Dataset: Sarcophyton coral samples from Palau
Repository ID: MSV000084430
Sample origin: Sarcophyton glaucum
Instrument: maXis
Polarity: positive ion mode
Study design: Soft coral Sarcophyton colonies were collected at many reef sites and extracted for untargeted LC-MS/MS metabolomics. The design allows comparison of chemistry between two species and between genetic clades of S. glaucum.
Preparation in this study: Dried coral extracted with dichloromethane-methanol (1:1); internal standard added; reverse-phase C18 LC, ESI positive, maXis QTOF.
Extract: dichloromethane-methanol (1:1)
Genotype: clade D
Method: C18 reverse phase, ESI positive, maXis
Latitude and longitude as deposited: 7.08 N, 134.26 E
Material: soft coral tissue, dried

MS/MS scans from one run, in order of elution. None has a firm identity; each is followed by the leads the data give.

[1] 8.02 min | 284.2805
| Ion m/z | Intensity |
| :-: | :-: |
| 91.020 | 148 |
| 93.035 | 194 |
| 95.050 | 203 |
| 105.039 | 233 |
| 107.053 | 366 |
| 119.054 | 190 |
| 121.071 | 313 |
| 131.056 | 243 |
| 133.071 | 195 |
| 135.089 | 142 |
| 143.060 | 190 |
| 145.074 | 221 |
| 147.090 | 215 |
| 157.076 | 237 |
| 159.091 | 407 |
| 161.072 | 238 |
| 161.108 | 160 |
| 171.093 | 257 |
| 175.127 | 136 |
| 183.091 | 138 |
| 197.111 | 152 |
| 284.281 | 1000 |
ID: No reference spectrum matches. No formula scored well.

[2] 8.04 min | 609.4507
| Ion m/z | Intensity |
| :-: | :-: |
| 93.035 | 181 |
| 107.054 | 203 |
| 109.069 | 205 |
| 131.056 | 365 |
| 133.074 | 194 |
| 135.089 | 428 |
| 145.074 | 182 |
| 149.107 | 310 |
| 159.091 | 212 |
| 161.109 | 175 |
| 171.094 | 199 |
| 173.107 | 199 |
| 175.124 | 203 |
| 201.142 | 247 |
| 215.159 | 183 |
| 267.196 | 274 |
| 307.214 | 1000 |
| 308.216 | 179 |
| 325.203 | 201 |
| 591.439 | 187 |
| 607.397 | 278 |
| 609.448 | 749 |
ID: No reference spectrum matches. No formula scored well. Neutral losses: H2O to 591.439. Low-mass fragments fit 149.107 C9H13N2+.

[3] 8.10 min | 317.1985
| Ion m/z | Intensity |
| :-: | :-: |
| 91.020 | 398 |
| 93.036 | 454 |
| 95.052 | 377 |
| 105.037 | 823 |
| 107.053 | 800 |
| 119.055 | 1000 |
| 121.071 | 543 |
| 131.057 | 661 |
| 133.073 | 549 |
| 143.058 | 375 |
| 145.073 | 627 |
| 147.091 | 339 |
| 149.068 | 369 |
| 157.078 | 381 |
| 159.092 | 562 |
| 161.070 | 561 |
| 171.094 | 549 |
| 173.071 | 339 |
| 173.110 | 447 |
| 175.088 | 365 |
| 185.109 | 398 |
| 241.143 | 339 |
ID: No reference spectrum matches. No formula scored well.

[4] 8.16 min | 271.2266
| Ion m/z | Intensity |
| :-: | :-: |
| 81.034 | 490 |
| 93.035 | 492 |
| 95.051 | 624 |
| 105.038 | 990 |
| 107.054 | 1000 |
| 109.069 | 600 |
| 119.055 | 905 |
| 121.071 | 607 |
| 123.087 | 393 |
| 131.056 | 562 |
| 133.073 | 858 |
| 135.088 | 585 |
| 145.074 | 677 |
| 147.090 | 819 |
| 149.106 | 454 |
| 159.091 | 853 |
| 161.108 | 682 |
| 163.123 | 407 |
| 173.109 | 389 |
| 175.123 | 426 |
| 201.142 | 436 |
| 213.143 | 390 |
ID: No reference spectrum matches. No formula scored well.

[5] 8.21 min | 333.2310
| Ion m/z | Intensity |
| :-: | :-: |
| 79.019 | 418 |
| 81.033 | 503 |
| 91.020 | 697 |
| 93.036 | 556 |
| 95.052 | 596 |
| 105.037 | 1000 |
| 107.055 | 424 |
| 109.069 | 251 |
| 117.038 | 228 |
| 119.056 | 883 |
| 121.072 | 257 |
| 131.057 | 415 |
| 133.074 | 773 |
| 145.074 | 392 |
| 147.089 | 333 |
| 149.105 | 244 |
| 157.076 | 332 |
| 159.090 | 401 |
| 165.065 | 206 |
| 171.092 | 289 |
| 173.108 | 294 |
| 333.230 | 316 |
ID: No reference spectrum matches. No formula scored well. Low-mass fragments fit 171.092 C11H11N2+, 157.076 C10H9N2+, 81.033 C5H5O+.

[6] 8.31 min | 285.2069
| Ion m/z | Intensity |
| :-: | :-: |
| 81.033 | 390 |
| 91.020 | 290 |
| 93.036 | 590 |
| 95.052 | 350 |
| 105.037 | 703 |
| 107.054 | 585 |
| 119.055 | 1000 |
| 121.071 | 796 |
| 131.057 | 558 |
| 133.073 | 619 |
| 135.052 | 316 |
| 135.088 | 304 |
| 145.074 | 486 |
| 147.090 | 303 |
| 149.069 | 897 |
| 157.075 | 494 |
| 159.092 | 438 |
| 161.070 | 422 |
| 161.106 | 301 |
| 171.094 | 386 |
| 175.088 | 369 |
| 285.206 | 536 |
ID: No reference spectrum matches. No formula scored well. Low-mass fragments fit 81.033 C5H5O+.

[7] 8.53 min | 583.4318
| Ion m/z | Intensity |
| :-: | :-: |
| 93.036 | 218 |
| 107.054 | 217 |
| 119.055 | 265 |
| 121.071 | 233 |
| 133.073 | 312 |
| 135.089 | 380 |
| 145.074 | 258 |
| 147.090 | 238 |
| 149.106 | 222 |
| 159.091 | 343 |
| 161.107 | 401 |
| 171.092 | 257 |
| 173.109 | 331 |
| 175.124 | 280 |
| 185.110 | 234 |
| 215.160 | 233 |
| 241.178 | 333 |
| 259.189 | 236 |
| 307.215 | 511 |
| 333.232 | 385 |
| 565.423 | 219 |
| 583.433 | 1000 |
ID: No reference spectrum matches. No formula scored well. Low-mass fragments fit 161.107 C10H13N2+.

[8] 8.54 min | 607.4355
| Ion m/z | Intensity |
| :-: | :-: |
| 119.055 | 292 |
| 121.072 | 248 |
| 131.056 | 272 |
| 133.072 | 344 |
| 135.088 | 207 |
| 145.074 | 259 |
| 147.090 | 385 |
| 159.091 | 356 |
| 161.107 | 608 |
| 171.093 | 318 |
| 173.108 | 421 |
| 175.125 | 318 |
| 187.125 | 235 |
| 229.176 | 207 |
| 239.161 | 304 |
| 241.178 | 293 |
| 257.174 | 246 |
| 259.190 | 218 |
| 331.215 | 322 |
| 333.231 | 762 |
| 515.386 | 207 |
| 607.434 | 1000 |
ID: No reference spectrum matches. No formula scored well. Low-mass fragments fit 161.107 C10H13N2+.

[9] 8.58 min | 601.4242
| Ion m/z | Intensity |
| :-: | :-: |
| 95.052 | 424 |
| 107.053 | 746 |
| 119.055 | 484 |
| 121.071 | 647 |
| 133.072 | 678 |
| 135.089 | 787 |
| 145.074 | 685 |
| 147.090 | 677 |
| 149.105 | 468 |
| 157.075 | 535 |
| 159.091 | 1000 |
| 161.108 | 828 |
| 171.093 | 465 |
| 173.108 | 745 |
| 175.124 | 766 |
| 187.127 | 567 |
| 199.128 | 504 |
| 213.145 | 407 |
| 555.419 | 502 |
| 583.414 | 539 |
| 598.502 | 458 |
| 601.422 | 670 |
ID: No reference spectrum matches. No formula scored well. Neutral losses: H2O to 583.414. Low-mass fragments fit 161.108 C10H13N2+.

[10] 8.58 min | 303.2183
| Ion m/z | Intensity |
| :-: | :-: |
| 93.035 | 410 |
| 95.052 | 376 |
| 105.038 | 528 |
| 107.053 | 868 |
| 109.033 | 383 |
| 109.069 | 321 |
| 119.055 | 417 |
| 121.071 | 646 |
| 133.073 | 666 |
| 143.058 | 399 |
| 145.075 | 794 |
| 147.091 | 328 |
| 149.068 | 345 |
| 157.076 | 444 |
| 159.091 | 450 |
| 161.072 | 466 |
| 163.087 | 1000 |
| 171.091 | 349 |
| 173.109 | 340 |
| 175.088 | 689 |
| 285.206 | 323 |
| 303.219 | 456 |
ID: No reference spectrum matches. No formula scored well. Neutral losses: H2O to 285.206. Low-mass fragments fit 171.091 C11H11N2+, 157.076 C10H9N2+.

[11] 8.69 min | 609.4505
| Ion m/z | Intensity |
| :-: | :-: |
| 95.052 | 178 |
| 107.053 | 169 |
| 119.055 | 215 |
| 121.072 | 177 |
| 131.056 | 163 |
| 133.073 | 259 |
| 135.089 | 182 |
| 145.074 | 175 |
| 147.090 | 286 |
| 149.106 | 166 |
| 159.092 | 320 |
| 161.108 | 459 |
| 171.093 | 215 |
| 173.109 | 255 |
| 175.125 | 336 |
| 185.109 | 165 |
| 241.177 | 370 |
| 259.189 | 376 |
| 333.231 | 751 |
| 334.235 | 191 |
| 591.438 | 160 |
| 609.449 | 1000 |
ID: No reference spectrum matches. No formula scored well. Neutral losses: H2O to 591.438. Low-mass fragments fit 161.108 C10H13N2+.

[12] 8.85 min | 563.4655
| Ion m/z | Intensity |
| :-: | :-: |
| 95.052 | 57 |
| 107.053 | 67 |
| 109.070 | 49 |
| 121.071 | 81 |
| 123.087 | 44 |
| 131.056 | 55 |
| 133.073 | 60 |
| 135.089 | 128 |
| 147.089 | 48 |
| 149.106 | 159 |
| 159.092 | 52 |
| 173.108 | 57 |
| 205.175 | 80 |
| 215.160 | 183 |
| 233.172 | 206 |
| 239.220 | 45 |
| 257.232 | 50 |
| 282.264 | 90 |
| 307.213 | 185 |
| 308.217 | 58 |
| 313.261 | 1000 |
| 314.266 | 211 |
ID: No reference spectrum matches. Formula candidates: C30H63N2O7+ 0.21.

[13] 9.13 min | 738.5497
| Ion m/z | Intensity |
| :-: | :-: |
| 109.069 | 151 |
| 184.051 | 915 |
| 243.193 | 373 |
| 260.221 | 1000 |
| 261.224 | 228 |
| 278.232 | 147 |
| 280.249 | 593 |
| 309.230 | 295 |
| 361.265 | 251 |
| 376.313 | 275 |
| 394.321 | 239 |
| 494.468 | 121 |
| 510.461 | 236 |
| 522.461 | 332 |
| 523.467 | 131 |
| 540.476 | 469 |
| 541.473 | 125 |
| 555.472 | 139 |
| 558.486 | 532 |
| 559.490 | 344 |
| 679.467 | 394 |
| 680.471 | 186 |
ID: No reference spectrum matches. No formula scored well. Neutral losses: C6H12O6 to 558.486.

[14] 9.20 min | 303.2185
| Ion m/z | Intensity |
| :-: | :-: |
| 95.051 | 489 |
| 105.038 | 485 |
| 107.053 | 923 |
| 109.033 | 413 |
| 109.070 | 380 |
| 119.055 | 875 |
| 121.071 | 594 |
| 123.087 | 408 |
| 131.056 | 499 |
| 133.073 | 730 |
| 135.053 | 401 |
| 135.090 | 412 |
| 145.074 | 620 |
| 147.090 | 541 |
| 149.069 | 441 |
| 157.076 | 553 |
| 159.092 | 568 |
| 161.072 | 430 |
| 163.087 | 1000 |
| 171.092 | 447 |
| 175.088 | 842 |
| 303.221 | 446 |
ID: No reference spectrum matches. No formula scored well. Low-mass fragments fit 157.076 C10H9N2+.

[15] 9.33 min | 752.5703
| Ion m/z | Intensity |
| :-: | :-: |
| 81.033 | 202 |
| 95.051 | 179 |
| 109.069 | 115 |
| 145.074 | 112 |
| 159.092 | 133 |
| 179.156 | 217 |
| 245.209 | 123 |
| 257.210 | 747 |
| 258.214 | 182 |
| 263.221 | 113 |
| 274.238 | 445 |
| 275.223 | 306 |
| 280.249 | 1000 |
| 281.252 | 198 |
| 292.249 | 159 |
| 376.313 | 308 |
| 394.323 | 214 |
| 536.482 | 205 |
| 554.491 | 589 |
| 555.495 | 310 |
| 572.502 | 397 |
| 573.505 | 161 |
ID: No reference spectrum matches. No formula scored well. Low-mass fragments fit 81.033 C5H5O+.

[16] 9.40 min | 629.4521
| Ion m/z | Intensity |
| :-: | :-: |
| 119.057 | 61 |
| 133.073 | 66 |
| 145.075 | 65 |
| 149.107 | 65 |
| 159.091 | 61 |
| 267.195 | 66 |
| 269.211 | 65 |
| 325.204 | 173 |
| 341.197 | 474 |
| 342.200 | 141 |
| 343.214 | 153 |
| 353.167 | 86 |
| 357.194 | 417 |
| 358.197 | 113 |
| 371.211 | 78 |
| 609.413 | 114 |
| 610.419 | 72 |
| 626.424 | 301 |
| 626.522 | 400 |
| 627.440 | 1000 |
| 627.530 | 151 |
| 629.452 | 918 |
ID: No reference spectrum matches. No formula scored well. Low-mass fragments fit 149.107 C9H13N2+.

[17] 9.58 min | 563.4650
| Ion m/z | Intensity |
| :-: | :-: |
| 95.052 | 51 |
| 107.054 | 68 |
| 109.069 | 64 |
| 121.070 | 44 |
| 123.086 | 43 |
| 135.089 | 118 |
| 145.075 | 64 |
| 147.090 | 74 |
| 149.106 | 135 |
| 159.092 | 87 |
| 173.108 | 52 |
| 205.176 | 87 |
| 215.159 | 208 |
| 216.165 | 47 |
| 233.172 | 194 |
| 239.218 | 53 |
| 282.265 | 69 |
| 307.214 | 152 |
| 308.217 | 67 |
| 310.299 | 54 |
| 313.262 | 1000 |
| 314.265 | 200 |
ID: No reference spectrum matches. Formula candidates: C30H63N2O7+ 0.55.

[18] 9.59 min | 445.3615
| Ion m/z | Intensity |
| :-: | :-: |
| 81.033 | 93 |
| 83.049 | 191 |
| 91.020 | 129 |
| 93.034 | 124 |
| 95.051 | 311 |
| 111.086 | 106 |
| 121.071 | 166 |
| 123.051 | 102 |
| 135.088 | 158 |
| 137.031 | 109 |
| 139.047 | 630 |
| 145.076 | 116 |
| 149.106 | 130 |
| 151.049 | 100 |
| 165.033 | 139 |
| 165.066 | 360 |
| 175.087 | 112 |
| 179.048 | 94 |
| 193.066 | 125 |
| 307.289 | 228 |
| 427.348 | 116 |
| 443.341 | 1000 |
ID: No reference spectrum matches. No formula scored well. Low-mass fragments fit 93.034 C6H5O+, 83.049 C5H7O+.

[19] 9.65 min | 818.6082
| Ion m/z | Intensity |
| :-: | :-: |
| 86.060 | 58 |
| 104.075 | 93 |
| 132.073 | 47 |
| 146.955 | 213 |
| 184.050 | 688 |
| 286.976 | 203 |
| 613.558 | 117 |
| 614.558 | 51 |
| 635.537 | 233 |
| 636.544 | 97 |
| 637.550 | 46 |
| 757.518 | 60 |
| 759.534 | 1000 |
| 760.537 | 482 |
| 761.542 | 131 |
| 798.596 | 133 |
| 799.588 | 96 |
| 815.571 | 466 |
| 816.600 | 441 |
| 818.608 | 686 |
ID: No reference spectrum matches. No formula scored well. Neutral losses: C3H9N to 759.534. Low-mass fragments fit 86.060 C4H8NO+.

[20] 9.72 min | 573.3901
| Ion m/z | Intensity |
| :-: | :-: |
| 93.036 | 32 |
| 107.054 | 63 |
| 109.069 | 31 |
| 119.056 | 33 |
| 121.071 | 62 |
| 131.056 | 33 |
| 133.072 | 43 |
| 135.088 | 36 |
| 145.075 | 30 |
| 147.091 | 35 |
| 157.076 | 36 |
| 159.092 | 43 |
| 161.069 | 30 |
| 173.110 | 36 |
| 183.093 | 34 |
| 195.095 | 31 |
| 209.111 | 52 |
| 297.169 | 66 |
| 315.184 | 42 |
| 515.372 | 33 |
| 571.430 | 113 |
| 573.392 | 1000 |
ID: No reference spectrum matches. No formula scored well. Low-mass fragments fit 157.076 C10H9N2+.

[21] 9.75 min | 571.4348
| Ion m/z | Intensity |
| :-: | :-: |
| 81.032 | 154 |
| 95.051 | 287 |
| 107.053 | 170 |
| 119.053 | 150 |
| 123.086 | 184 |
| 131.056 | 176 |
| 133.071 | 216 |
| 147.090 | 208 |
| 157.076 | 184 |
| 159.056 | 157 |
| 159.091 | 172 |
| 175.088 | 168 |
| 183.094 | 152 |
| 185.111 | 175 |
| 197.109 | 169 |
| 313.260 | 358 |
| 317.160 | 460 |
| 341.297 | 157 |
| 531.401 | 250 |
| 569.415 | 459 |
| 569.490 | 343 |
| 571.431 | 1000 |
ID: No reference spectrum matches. No formula scored well. Low-mass fragments fit 157.076 C10H9N2+.

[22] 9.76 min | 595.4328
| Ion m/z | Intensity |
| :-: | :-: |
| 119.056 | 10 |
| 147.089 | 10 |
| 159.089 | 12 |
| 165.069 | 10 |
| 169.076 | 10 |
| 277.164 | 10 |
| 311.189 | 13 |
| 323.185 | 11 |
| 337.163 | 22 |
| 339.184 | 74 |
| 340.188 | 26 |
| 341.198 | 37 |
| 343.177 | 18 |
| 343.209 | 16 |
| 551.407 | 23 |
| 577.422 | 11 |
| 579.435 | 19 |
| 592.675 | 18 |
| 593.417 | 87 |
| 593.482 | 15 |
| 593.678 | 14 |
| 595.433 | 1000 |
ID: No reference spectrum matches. No formula scored well. Neutral losses: H2O to 577.422.
